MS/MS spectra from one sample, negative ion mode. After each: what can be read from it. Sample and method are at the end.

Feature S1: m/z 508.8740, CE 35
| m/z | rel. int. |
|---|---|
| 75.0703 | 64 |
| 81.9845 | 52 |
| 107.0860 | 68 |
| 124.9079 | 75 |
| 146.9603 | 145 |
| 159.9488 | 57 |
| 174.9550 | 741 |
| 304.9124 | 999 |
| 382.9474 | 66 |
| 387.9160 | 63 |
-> Likely inorganic or metal-containing ion. The spectrum may be mixed. It comes off at 8.2 min.

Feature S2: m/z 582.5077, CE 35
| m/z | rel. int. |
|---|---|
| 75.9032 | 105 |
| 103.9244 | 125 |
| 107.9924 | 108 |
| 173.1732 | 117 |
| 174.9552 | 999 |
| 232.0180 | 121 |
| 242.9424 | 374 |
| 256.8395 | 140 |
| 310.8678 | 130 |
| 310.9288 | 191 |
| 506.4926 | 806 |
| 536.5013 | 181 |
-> Ion formula C35H68NO5-; adduct and structure open. Much of the strong signal is not assigned to this ion. The spectrum may be mixed. It comes off at 8.1 min.

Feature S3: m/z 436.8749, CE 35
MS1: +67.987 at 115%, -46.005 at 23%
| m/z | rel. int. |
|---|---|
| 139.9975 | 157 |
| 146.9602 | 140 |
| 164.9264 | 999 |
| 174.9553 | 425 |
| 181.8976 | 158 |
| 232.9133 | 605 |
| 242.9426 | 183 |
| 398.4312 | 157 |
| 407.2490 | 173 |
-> Likely inorganic or metal-containing ion. It comes off at 8.2 min.

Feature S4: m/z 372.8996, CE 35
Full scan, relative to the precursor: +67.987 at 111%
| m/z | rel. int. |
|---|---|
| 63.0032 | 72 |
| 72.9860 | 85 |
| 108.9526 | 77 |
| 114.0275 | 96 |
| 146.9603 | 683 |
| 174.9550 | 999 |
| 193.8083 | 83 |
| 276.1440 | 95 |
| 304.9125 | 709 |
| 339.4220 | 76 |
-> Likely inorganic or metal-containing ion. It comes off at 8.2 min.

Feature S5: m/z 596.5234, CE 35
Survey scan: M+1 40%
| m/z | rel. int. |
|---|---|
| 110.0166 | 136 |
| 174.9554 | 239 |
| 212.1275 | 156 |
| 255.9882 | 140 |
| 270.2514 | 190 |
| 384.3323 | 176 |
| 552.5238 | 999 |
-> Ion formula C36H70NO5-; adduct and structure open. A better scan would help confirm this. Much of the strong signal is not assigned to this ion. It comes off at 8.2 min.

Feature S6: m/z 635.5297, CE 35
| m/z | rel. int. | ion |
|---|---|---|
| 78.9400 | 130 |  |
| 157.1510 | 127 |  |
| 222.8398 | 146 |  |
| 234.7684 | 130 |  |
| 276.9718 | 135 |  |
| 281.2473 | 234 | C18H33O2- |
| 295.8795 | 120 |  |
| 307.2627 | 902 | C20H35O2- |
| 309.2781 | 158 | C20H37O2- |
| 335.1558 | 150 |  |
| 363.1290 | 149 |  |
| 380.2943 | 182 |  |
| 388.4123 | 151 |  |
| 482.9146 | 159 |  |
| 589.5178 | 999 | C38H69O4- (loss of CH2O2) |
| 596.2911 | 135 |  |
-> Ion formula probably C39H71O6-. Another ion of the same compound would help confirm this. It comes off at 8.2 min.

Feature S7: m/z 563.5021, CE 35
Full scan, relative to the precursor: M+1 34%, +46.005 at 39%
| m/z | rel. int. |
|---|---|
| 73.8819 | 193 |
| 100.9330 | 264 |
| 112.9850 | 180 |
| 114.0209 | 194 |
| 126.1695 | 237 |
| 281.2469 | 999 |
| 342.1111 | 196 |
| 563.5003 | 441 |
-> Ion formula probably C36H67O4-. It comes off at 8.1 min.

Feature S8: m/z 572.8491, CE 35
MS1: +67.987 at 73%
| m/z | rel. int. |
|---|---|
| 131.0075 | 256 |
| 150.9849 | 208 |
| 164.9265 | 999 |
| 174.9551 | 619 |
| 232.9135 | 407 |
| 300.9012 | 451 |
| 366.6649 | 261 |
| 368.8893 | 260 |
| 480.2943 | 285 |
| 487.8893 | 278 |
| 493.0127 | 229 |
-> Likely inorganic or metal-containing ion. It comes off at 8.2 min.

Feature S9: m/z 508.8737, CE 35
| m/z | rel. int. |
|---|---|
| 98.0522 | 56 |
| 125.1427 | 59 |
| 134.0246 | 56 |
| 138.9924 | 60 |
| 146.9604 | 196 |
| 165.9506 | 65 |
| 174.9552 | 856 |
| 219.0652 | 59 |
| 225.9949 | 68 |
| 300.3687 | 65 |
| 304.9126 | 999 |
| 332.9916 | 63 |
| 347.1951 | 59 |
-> Likely inorganic or metal-containing ion. The spectrum may be mixed. It comes off at 8.2 min.

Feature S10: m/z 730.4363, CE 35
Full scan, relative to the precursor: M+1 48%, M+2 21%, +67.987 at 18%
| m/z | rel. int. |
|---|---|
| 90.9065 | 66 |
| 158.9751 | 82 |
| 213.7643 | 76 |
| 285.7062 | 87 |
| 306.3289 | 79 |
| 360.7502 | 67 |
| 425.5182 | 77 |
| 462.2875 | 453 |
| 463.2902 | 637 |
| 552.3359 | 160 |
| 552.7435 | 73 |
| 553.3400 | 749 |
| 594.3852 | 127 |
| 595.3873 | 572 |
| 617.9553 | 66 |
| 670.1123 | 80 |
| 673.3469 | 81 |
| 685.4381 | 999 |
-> Ranked ion formulas (unconfirmed): C37H64NO13- 0.21. It comes off at 8.2 min.

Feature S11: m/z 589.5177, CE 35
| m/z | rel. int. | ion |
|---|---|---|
| 112.9850 | 206 |  |
| 223.8947 | 106 |  |
| 248.9595 | 216 |  |
| 281.2466 | 172 | C18H33O2- |
| 299.2593 | 200 | C18H35O3- |
| 307.2627 | 999 | C20H35O2- |
| 309.2789 | 102 | C20H37O2- |
| 337.3804 | 90 | C24H49- |
| 343.7824 | 118 |  |
| 367.7031 | 94 |  |
| 518.3510 | 102 |  |
| 589.5172 | 632 | precursor |
-> [M-H]- of C38H70O4; a weak lead is 6-[(11Z,14Z)-icosa-11,14-dienoyl]oxyoctadecanoic acid, CCCCCC=CCC=CCCCCCCCCCC(=O)OC(CCCCCCCCCCCC)CCCCC(=O)O or something close to it. The spectrum may be mixed. It comes off at 8.2 min.

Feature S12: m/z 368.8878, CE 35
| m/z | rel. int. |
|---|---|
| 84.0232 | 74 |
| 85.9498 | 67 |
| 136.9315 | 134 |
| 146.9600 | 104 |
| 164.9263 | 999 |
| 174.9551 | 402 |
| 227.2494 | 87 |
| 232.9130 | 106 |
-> Likely inorganic or metal-containing ion. The spectrum may be mixed. It comes off at 8.2 min.

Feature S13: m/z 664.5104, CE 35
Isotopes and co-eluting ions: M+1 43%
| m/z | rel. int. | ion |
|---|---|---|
| 106.0811 | 92 |  |
| 112.9849 | 999 | C2H2NaO4- |
| 498.4145 | 107 |  |
| 503.4904 | 109 |  |
| 539.0887 | 112 |  |
-> Ion formula probably C37H71NNaO7-. Another ion of the same compound would help confirm this. It comes off at 8.2 min.

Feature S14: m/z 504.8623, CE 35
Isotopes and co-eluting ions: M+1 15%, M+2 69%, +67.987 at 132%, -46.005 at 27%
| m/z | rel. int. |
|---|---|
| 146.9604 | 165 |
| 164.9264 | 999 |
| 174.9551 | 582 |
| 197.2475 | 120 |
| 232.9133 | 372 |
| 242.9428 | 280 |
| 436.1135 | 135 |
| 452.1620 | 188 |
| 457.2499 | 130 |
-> Likely inorganic or metal-containing ion. It comes off at 8.2 min.

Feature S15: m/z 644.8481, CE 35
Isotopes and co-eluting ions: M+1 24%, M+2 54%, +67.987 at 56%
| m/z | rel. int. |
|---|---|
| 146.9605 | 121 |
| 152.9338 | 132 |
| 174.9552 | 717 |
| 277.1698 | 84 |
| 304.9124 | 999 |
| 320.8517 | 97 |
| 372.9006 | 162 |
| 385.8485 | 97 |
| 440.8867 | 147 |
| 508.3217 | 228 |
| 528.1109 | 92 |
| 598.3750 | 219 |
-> Likely inorganic or metal-containing ion. It comes off at 8.1 min.

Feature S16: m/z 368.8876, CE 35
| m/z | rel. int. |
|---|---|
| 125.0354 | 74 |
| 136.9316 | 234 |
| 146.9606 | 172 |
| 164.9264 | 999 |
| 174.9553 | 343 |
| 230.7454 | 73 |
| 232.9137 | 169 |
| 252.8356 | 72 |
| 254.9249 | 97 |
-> Likely inorganic or metal-containing ion. The spectrum may be mixed. It comes off at 8.2 min.

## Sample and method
Species: Homo sapiens
Acquired on: Obitrap ID-X Tribrid
Study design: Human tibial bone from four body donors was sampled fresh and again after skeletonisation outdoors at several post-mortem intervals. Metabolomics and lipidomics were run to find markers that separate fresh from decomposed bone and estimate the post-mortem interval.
Method: HILIC, negative ESI, metabolomics
Material: tibial bone
Time: 790 days post-mortem
Decomposition stage: Skeletonised
Clinical group: deceased body donor
Study: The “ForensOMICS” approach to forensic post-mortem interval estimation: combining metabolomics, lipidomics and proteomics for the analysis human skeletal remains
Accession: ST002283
